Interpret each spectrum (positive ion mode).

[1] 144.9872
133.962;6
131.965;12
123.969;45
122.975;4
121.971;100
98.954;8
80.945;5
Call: Likely inorganic or metal-containing ion. Elutes at 314 s.

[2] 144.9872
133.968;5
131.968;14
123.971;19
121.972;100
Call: Likely inorganic or metal-containing ion. Elutes at 328 s.

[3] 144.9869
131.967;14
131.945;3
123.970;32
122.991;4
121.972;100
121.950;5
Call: Likely inorganic or metal-containing ion. Elutes at 327 s.

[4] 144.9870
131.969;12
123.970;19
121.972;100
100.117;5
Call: Likely inorganic or metal-containing ion. Elutes at 316 s.

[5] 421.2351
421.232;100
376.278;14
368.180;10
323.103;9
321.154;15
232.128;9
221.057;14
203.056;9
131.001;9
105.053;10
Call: Best ion formula, uncertain: C18H39NaO7P+. This scan alone may not settle the call. Elutes at 336 s.

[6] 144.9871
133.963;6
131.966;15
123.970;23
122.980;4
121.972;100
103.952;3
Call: Likely inorganic or metal-containing ion. Elutes at 325 s.

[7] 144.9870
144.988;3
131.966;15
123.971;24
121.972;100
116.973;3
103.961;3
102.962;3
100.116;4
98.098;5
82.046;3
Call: Likely inorganic or metal-containing ion. Elutes at 317 s.

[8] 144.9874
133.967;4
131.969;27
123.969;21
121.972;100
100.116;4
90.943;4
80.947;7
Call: Likely inorganic or metal-containing ion. Elutes at 319 s.

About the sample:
Source: Mus musculus
Instrument: impact
Extract: aqueous (50% methanol)
Time: 8 weeks post-infection
Treatment: uninfected control
Material: ear tissue, lesion site or matched center
Title: Leishmania major ear infection Apr 2017
